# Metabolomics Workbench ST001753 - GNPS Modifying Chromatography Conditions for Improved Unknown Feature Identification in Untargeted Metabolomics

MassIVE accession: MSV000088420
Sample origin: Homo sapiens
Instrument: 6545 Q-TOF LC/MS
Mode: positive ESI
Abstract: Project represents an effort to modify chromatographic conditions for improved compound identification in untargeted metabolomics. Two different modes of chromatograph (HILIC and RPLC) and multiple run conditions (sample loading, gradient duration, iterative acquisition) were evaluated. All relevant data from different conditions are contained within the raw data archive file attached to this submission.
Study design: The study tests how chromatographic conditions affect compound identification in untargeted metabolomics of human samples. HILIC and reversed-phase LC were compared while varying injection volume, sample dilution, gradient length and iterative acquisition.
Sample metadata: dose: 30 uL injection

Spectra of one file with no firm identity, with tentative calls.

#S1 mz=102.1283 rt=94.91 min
dominant [>50%] at m/z 58.0656 [C3H8N+ (C3H8 lost)].
intermediate [15-50%] at m/z 46.0656 [C2H8N+ (C4H8 lost)]	102.1279 [C6H16N+ (precursor)]	74.0964 [C4H12N+ (C2H4 lost)].
minor [<15%] at m/z 44.0504 [C2H6N+ (C4H10 lost)]	57.0694 [C4H9+ (C2H7N lost)]	72.0813 [C4H10N+ (C2H6 lost)]	59.0726	57.9340	73.9367.
Interpretation: [M+H]+ of C6H15N, probably Triethylamine, CCN(CC)CC.
Possible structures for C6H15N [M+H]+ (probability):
- 0.80 Triethylamine, CCN(CC)CC
- 0.20 something else

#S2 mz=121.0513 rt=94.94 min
dominant [>50%] at m/z 121.0507 [C5H5N4+ (precursor)]	94.0403 [C4H4N3+ (HCN lost)].
intermediate [15-50%] at m/z 67.0292 [C3H3N2+ (C2H2N2 lost)].
minor [<15%] at m/z 52.0184 [C3H2N+ (C2H3N3 lost)].
Interpretation: [M+H]+ of C5H4N4, probably Purine, c1ncc2nc[nH]c2n1.
Possible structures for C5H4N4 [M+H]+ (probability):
- 0.86 Purine, c1ncc2nc[nH]c2n1
- 0.14 something else

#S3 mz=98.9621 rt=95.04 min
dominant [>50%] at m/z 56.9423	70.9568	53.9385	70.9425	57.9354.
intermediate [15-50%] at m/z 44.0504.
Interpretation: Likely inorganic or metal-containing ion.

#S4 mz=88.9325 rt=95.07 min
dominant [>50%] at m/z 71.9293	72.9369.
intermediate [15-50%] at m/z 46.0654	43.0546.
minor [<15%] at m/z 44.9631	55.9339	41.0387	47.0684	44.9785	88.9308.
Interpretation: Likely iron adduct ion: FeHO2+.

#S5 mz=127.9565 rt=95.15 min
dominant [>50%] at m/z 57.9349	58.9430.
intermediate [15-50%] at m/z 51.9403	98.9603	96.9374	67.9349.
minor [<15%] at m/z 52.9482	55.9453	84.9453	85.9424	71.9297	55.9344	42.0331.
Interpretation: Likely inorganic or metal-containing ion.

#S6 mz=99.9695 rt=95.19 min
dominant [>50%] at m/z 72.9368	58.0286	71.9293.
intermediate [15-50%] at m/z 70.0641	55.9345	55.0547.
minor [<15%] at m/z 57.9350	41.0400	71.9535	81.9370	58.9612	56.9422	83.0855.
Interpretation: Unassigned.

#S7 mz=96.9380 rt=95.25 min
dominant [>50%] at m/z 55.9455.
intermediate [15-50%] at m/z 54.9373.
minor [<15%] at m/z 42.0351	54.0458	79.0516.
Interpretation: Likely inorganic or metal-containing ion.

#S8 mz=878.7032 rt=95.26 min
dominant [>50%] at m/z 878.6963 [C52H97NO7P+ (precursor)]	184.0732 [C5H15NO4P+].
minor [<15%] at m/z 185.0771.
Interpretation: Ion C52H97NO7P+, likely [M+H]+ of C52H96NO7P; structure open. A better scan would help confirm this.

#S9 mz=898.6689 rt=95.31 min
dominant [>50%] at m/z 898.6630 [C52H94NNaO7P+ (precursor)].
intermediate [15-50%] at m/z 839.5937 [C49H85NaO7P+ (C3H9N lost)].
minor [<15%] at m/z 86.0955 [C5H12N+]	603.4572	627.4598	601.4450	715.5953	571.4732 [C37H63O4+]	293.2110 [C18H29O3+]	46.0656 [C2H8N+]	625.4366 [C37H63NaO4P+]	146.9793	840.5941	575.5038 [C37H67O4+]	83.0861 [C6H11+]	57.0697 [C4H9+]	109.1031	324.9949	880.6106	233.1750 [C12H25O4+]	67.0532 [C5H7+]	629.4698 [C39H66O4P+]	74.0979	616.5033 [C33H72NNaO5P+]	589.3311	85.0763	830.5515	60.0565	58.0642 [C3H8N+]	642.3845	139.1469	521.4526 [C31H62NaO4+]	691.8705	693.6176	853.4909	881.6744.
Interpretation: Ion formula probably C52H94NNaO7P+.

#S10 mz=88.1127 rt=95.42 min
dominant [>50%] at m/z 46.0654 [C2H8N+ (C3H6 lost)].
intermediate [15-50%] at m/z 41.0388 [C3H5+ (C2H9N lost)]	43.0546 [C3H7+ (C2H7N lost)]	44.0501 [C2H6N+ (C3H8 lost)].
minor [<15%] at m/z 55.9344	88.1121 [C5H14N+ (precursor)]	60.0805 [C3H10N+ (C2H4 lost)]	55.9573	59.9301.
Interpretation: Ion C5H14N+, likely [M+H]+ of C5H13N; structure open. Likely class: Organonitrogen compounds.
Possible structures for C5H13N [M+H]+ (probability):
- 0.16 N-ethylpropan-1-amine, CCCNCC
- 0.08 N,N-dimethylpropan-1-amine, CCCN(C)C
- 0.04 N-ethylpropan-2-amine, CCNC(C)C
- 0.03 methanidyl-methyl-propan-2-ylazanium, [CH2-][NH+](C)C(C)C
- 0.69 something else

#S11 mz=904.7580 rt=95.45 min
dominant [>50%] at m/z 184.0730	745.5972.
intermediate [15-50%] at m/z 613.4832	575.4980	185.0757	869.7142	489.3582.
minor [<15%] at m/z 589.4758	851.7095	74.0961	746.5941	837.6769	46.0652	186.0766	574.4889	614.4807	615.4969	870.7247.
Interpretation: Fragments with one fitting formula: 74.0961 C4H12N+, 46.0652 C2H8N+.

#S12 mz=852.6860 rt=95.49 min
dominant [>50%] at m/z 184.0730 [C5H15NO4P+]	852.6822 [C50H95NO7P+ (precursor)].
Interpretation: Ion C50H95NO7P+, likely [M+H]+ of C50H94NO7P; structure open. Likely class: Glycerophospholipids.

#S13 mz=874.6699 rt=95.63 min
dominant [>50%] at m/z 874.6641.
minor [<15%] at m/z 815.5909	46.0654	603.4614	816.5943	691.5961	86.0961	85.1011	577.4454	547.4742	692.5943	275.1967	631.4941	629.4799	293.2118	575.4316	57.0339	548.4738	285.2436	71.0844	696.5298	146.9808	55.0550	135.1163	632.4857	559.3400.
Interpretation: Mass differences fit C3H9N to 815.5909. Fragments with one fitting formula: 86.0961 C5H12N+, 85.1011 C6H13+, 46.0654 C2H8N+.

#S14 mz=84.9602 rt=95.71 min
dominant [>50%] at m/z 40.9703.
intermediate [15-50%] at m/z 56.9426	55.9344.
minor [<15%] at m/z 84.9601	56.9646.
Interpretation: Likely inorganic or metal-containing ion.

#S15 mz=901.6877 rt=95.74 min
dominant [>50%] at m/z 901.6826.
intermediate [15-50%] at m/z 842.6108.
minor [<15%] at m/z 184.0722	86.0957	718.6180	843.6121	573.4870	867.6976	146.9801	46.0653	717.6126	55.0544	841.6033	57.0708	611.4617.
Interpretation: Mass differences fit C3H9N to 842.6108. Fragments with one fitting formula: 55.0544 C4H7+, 46.0653 C2H8N+.

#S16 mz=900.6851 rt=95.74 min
dominant [>50%] at m/z 900.6799 [C52H96NNaO7P+ (precursor)].
intermediate [15-50%] at m/z 841.6064 [C49H87NaO7P+ (C3H9N lost)].
minor [<15%] at m/z 717.6138	86.0958 [C5H12N+]	842.6068	146.9816 [C2H5NaO4P+]	575.5040 [C37H67O4+].
Interpretation: Probably PC O-44:5, C52H96NO7P, as [M+Na]+. This ion alone may not settle the call.
